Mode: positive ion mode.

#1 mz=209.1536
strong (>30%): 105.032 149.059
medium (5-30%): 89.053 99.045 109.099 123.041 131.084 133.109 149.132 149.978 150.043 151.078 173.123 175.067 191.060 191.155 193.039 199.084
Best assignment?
Small ions: 149.132 C11H17+. No formula scored well. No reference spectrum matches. It comes off at 1.2 min.

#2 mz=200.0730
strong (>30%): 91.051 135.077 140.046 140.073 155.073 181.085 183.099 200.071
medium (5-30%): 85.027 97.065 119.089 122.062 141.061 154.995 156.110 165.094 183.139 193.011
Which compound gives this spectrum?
Small ions: 97.065 C6H9O+, 85.027 C4H5O2+. No formula scored well. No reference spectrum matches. It comes off at 1.8 min.

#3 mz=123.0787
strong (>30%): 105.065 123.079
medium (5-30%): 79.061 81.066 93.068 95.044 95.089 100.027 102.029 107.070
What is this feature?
Losses from the precursor: CH2O to 93.068. No formula scored well. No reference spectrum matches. It comes off at 1.9 min.

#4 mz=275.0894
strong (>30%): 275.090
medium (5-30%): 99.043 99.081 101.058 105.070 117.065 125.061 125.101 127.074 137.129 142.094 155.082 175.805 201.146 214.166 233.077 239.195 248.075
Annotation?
Ion formula probably C13H16NaO5+. It comes off at 4.3 min.

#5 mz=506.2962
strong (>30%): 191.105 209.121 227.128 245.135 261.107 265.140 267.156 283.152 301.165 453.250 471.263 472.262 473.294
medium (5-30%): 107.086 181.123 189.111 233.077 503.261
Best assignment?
Ion formula probably C24H44NO10+. This scan alone may not settle the call. It comes off at 4.5 min.

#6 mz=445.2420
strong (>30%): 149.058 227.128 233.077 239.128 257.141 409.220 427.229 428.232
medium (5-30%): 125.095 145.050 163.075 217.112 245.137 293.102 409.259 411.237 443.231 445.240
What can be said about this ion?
Losses from the precursor: H2O to 427.229, 2 H2O to 409.220. Formula candidates: C24H31F2N4O2+ 0.15. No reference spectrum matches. It comes off at 4.6 min.

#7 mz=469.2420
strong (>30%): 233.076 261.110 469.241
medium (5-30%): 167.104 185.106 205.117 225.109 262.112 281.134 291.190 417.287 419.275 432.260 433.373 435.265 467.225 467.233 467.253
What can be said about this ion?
No formula scored well. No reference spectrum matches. It comes off at 4.6 min.

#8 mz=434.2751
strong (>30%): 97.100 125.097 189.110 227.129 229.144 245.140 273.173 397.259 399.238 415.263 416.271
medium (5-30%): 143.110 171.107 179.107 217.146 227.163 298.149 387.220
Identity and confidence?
Small ions: 97.100 C7H13+. No formula scored well. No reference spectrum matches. It comes off at 4.8 min.

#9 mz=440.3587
strong (>30%): 133.086 [C6H13O3+] 423.332 [C22H47O7+] 440.359 [precursor]
medium (5-30%): 89.058 141.161 177.112 [C8H17O4+] 221.137 [C10H21O5+] 229.215 [C14H29O2+] 283.174 [C12H27O7+] 424.336 425.336
weak (<5%): 90.062 134.086 155.100 199.122 284.178 362.223
Which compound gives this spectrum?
Tentatively CCCCCCCCCCOCCOCCOCCOCCOCCOCCO or a related isomer (C22H46O7, [M+NH4]+). Confidence 0.60. It comes off at 6.0 min.
Candidates for C22H46O7 [M+NH4]+, with the chance of each: CCCCCCCCCCOCCOCCOCCOCCOCCOCCO, p=60% | CC(C)CCCCCCCOCCOCCOCCOCCOCCOCCO, p=5% | CCCCCC(CCC)COCCOCCOCCOCCOCCOCCO, p=3% | other, p=32%

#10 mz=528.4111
strong (>30%): 133.086 [C6H13O3+] 511.385 [C26H55O9+] 528.410 [precursor]
medium (5-30%): 89.059 [C4H9O2+] 105.031 117.090 [C6H13O2+] 125.093 127.112 [C8H15O+] 149.060 [C9H9O2+] 177.111 [C8H17O4+] 193.089 229.218 323.235 387.195 509.346 512.385 513.385 525.308
What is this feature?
[M+NH4]+ of C26H54O9; probably CCCCCCCCCCOCCOCCOCCOCCOCCOCCOCCOCCO or a near isomer. Confidence 0.73. It comes off at 6.1 min.
Candidates for C26H54O9 [M+NH4]+, with the chance of each: CCCCCCCCCCOCCOCCOCCOCCOCCOCCOCCOCCO, p=73% | other, p=27%

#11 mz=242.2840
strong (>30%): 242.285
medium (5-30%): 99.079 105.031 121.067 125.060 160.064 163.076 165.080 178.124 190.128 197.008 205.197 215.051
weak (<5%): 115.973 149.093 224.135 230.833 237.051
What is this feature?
Ion formula probably C16H36N+. It comes off at 6.1 min.

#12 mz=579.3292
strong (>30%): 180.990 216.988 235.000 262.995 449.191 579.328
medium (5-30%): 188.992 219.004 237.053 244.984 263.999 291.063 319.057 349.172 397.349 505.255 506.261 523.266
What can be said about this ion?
Ion formula probably C28H52O10P+. It comes off at 7.6 min.

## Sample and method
Source: Homo sapiens
Instrument: maXis
Preparation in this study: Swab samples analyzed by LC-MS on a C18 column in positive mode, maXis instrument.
Method: C18 column, positive mode, maXis
Material: skin swab, foot
Study: Surferbiome London
